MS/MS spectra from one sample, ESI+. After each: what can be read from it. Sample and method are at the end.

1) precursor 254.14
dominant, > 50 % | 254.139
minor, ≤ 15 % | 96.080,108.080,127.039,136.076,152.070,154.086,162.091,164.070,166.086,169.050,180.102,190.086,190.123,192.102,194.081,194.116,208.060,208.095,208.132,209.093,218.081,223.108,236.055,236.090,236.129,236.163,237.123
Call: Low-mass fragments fit 169.050 C8H9O4+, 166.086 C9H12NO2+, 162.091 C10H12NO+, 154.086 C8H12NO2+, 152.070 C8H10NO2+, 136.076 C8H10NO+, 127.039 C6H7O3+, 108.080 C7H10N+, 96.080 C6H10N+. Elutes at 0.9 min.

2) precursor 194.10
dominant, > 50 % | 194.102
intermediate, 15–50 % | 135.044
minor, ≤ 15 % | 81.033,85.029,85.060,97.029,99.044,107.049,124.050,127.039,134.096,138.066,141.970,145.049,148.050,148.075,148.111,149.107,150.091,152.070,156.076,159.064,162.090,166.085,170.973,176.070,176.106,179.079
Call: Not annotated. Elutes at 1.0 min.

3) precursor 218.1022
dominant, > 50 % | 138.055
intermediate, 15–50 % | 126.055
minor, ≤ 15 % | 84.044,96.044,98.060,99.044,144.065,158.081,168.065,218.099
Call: Low-mass fragments fit 126.055 C6H8NO2+, 98.060 C5H8NO+, 96.044 C5H6NO+. Elutes at 0.9 min.

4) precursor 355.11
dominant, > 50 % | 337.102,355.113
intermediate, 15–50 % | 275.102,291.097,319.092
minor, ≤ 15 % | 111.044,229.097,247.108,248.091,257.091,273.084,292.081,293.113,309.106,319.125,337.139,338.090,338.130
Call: Low-mass fragments fit 111.044 C6H7O2+. Elutes at 0.9 min.

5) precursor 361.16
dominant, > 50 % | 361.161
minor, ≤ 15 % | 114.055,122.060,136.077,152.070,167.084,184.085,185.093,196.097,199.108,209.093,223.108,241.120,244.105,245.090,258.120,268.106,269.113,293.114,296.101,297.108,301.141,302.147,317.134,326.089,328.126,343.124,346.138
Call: Low-mass fragments fit 122.060 C7H8NO+, 114.055 C5H8NO2+. Elutes at 1.0 min.

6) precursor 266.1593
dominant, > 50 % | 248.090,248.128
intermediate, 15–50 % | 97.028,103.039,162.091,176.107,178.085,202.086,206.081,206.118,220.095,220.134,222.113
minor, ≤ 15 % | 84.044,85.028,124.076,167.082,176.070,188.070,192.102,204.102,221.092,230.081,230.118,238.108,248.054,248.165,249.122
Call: Low-mass fragments fit 124.076 C7H10NO+, 103.039 C4H7O3+. Elutes at 0.9 min.

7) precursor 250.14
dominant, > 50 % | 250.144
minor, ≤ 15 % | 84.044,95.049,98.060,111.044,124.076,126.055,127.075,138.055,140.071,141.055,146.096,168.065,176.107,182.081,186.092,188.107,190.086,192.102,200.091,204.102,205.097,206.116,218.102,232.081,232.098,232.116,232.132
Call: Low-mass fragments fit 141.055 C7H9O3+, 140.071 C7H10NO2+, 127.075 C7H11O2+, 126.055 C6H8NO2+, 124.076 C7H10NO+, 111.044 C6H7O2+, 98.060 C5H8NO+, 95.049 C6H7O+, 84.044 C4H6NO+. Elutes at 1.0 min.

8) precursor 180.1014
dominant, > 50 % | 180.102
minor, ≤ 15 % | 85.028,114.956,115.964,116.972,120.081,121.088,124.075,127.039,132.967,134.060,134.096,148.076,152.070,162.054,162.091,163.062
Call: Low-mass fragments fit 152.070 C8H10NO2+, 134.096 C9H12N+, 124.075 C7H10NO+, 120.081 C8H10N+, 85.028 C4H5O2+. Elutes at 0.9 min.

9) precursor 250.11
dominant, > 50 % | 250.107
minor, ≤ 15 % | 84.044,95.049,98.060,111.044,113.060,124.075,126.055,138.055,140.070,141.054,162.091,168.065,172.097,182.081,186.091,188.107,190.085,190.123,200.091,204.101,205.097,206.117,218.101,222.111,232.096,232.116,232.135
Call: Reads as calcium adduct ion (CaC10H18N4O+). Elutes at 1.1 min.

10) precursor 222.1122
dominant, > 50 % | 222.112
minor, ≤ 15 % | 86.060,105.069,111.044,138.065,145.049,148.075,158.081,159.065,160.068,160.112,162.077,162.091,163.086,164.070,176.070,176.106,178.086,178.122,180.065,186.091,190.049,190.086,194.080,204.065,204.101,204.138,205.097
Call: Low-mass fragments fit 160.112 C11H14N+, 148.075 C9H10NO+, 111.044 C6H7O2+, 105.069 C8H9+, 86.060 C4H8NO+. Elutes at 1.0 min.

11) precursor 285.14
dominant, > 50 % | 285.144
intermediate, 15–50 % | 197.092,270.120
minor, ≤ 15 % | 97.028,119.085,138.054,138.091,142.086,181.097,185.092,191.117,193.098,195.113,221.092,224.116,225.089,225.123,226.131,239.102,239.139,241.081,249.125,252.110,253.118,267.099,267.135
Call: Low-mass fragments fit 142.086 C7H12NO2+. Elutes at 0.9 min.

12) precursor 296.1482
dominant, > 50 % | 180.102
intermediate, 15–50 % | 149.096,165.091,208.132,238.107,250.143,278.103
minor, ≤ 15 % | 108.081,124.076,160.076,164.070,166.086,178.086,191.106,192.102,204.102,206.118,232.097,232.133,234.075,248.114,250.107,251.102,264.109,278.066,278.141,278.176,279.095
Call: Low-mass fragments fit 165.091 C10H13O2+, 149.096 C10H13O+, 124.076 C7H10NO+. Elutes at 1.1 min.

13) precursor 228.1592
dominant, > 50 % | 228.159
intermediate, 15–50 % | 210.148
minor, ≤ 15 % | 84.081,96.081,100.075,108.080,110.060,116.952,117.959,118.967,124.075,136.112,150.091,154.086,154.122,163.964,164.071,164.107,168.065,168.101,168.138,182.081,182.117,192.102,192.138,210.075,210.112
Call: Low-mass fragments fit 168.138 C10H18NO+, 154.122 C9H16NO+, 154.086 C8H12NO2+, 108.080 C7H10N+, 100.075 C5H10NO+, 96.081 C6H10N+, 84.081 C5H10N+. Elutes at 1.0 min.

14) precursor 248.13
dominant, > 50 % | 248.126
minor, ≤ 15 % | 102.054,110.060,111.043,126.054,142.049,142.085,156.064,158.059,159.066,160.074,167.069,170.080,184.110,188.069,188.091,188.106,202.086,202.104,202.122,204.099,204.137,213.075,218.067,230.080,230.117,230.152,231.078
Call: Low-mass fragments fit 102.054 C4H8NO2+. Elutes at 1.0 min.

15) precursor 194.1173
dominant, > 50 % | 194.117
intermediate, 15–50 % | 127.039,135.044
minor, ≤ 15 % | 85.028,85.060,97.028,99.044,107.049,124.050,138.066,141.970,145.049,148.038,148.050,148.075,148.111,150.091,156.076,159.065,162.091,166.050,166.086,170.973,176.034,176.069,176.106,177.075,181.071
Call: Low-mass fragments fit 148.111 C10H14N+, 138.066 C6H8N3O+, 107.049 C7H7O+, 99.044 C5H7O2+, 85.028 C4H5O2+. Elutes at 1.0 min.
